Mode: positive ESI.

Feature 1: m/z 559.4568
87.0467=33  109.0277=21  123.1191=19  124.0849=56  198.1676=28  199.1672=76  203.1248=22  203.1866=27  211.0952=23  227.1994=999[C14H27O2+]  228.2025=117  229.2078=44  255.2321=161[C16H31O2+]  283.2734=21  350.2536=20  515.3202=64  556.5273=36  557.3978=20
Annotation: Ion C32H63O7+, likely [M+H]+ of C32H62O7; structure open. A better scan would help confirm this. Retention 9.2 min.
Candidates, with the chance of each: CCCCCCCCCCCC(=O)OCCOCCOCCOCCOC(=O)CCCCCCCCCCC as [M+H]+ 0.45; CCCCCCCCCCCC(=O)OCCOCCOCCOCCOCCOCCOCCCCCCCC as [M+H-H2O]+ 0.07; something else 0.48

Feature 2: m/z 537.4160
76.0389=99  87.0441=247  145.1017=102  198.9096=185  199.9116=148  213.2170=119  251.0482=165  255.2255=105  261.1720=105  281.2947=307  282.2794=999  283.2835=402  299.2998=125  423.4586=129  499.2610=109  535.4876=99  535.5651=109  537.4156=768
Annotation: Low-mass fragments fit 145.1017 C11H13+, 87.0441 C4H7O2+, 76.0389 C2H6NO2+. Retention 9.3 min.

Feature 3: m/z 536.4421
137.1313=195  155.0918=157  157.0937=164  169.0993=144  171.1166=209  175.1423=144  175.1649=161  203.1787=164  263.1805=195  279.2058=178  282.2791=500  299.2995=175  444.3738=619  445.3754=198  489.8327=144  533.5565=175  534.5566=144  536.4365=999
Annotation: Low-mass fragments fit 171.1166 C13H15+, 155.0918 C6H11N4O+, 137.1313 C10H17+. Retention 10.1 min.

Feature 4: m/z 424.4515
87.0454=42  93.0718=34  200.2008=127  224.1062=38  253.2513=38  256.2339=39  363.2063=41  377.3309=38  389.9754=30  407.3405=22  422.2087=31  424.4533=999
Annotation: Tentative composition C28H58NO+. Retention 10.0 min.

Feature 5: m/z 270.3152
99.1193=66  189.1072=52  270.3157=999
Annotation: Ion formula C18H40N+; adduct and structure open. A better scan would help confirm this. Retention 9.7 min.

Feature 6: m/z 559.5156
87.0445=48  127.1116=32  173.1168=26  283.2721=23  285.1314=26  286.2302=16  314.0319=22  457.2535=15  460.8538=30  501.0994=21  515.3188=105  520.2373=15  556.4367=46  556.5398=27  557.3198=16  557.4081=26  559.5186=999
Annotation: Tentative composition C34H68N2NaO2+. This ion alone may not settle the call. Retention 10.4 min.

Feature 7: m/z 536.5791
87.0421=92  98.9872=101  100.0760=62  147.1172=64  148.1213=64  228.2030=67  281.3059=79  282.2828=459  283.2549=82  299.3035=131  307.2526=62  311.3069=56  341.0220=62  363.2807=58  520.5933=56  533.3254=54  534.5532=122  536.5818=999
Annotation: Low-mass fragments fit 147.1172 C11H15+, 100.0760 C5H10NO+. Retention 9.6 min.

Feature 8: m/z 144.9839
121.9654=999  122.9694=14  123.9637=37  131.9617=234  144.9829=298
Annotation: Tentative composition C5H2N2NaS+. A better scan would help confirm this. Some main peaks are unassigned, so the spectrum may be mixed. Retention 10.1 min.

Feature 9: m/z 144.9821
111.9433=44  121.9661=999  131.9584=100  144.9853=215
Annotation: Tentative composition C5H2N2NaS+. A better scan would help confirm this. Some main peaks are unassigned, so the spectrum may be mixed. Retention 9.8 min.

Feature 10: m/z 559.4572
87.0434=178[C4H7O2+]  101.0591=59[C5H9O2+]  124.0866=341  149.1230=67  171.1338=129  184.0547=73  199.1689=54[C12H23O2+]  205.1385=67  209.1013=57[C8H17O6+]  227.1997=999[C14H27O2+]  228.2030=285  283.2363=105  283.2657=165  435.3697=54[C24H51O6+]  515.3141=67  556.3655=65  556.4666=99  556.5298=61
Annotation: Tentative composition C32H63O7+. Retention 9.2 min.
Candidates for C32H62O7 [M+H]+, with the chance of each: CCCCCCCCCCCC(=O)OCCOCCOCCOCCOC(=O)CCCCCCCCCCC 0.15; something else 0.85

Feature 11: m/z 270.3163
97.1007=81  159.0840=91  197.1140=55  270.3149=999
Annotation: Tentative composition C18H40N+. Retention 9.4 min.

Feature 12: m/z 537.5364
100.0649=32  216.0712=23  219.1035=21  227.1997=21  281.2994=189  282.2228=34  282.2787=999[C18H36NO+]  283.2457=21  283.2821=265  284.2850=30  299.3068=255[C18H39N2O+]  300.3132=70  327.3378=21  489.7808=25  489.8143=23  534.5655=34  535.5650=44  537.5356=632[C34H69N2O2+ precursor]
Annotation: Tentatively N-[2-(hexadecanoylamino)ethyl]hexadecanamide, CCCCCCCCCCCCCCCC(=O)NCCNC(=O)CCCCCCCCCCCCCCC or a related isomer (C34H68N2O2, [M+H]+). Likely class: Fatty Acyls. A better scan would help confirm this. Retention 10.4 min.
Candidates for C34H68N2O2 [M+H]+, with the chance of each: N-[2-(hexadecanoylamino)ethyl]hexadecanamide, CCCCCCCCCCCCCCCC(=O)NCCNC(=O)CCCCCCCCCCCCCCC 0.63; something else 0.37

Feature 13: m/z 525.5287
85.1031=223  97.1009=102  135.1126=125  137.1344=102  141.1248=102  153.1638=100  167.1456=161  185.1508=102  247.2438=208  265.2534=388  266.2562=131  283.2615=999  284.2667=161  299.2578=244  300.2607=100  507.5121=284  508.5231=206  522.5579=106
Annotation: Low-mass fragments fit 153.1638 C11H21+, 135.1126 C5H15N2O2+, 97.1009 C7H13+. Retention 9.7 min.

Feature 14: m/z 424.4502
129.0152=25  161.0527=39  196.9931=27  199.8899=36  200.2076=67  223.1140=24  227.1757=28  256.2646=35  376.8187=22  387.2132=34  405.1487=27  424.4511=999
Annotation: Tentative composition C28H58NO+. A better scan would help confirm this. Retention 10.0 min.

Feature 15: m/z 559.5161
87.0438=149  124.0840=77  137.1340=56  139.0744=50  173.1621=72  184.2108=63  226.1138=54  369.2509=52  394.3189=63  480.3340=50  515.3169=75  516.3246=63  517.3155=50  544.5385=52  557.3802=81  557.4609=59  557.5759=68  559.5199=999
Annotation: Tentative composition C34H68N2NaO2+. This ion alone may not settle the call. Retention 10.4 min.

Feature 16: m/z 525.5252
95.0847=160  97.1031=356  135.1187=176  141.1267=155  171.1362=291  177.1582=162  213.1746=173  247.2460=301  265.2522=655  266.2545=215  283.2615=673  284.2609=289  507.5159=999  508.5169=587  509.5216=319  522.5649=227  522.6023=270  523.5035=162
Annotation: Ion formula C34H69O3+; adduct and structure open. A better scan would help confirm this. Retention 9.7 min.

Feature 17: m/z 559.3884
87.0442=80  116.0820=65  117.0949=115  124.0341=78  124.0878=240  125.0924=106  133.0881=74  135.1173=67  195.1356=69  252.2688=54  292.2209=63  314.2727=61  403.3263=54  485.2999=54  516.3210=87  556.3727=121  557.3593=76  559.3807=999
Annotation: Low-mass fragments fit 135.1173 C10H15+, 87.0442 C4H7O2+. Retention 9.5 min.

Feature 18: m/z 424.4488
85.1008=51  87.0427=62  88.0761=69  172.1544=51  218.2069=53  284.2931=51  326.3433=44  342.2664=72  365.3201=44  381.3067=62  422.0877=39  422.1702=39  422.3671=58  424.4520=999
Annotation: Tentative composition C28H58NO+. A better scan would help confirm this. Retention 10.0 min.

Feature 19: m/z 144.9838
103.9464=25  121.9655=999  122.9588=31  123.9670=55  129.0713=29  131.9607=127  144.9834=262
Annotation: Reads as inorganic or metal-containing ion. Retention 10.4 min.

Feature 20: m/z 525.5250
83.0864=124  85.1004=267[C6H13+]  125.0930=102  135.1173=90[C10H15+]  139.1139=185  153.1237=115  167.1406=93  171.1337=89  195.1773=85  199.1650=112  227.2040=158  247.2401=318[C18H31+]  265.2508=999[C18H33O+]  283.2639=827[C18H35O2+]  284.2670=232  285.2715=102  507.5103=764[C34H67O2+ loss of H2O]  508.5142=315
Annotation: Ion C34H69O3+, likely [M+H]+ of C34H68O3; structure open. Likely class: Fatty Acyls. Retention 9.7 min.

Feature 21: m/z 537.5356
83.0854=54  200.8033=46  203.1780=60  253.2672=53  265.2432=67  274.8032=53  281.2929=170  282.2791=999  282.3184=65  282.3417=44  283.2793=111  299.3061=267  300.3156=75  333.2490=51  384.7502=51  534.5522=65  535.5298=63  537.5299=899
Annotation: Candidate ion formulas, none certain: C34H69N2O2+, score 0.32. Low-mass fragments fit 83.0854 C6H11+. Retention 10.4 min.

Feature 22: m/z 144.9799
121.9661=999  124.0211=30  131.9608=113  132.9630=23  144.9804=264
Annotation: Reads as inorganic or metal-containing ion. A better scan would help confirm this. Retention 10.3 min.

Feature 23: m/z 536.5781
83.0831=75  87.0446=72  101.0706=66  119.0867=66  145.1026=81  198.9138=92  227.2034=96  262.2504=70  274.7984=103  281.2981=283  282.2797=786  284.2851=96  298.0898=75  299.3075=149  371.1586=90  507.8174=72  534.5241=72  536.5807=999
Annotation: Low-mass fragments fit 101.0706 C4H9N2O+, 87.0446 C4H7O2+. Retention 9.6 min.

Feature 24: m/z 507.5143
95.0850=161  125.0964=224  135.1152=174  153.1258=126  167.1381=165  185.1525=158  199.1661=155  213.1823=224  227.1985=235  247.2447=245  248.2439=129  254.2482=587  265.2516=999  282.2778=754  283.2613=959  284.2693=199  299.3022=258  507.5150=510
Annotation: Ion formula C34H67O2+; adduct and structure open. A better scan would help confirm this. Retention 9.7 min.

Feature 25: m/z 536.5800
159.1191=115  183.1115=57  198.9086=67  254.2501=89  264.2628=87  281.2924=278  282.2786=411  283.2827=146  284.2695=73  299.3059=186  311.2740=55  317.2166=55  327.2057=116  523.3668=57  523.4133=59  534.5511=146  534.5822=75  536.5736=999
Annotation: Tentative composition C36H74NO+. A better scan would help confirm this. Retention 9.5 min.

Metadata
Organism: Homo sapiens
Acquired on: maXis impact HD
Sample: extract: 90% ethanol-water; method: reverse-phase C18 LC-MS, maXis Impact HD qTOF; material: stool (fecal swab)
Title: American Gut Phase 1 - Metabolomics
Tags: human, stool, fecal, metabolome
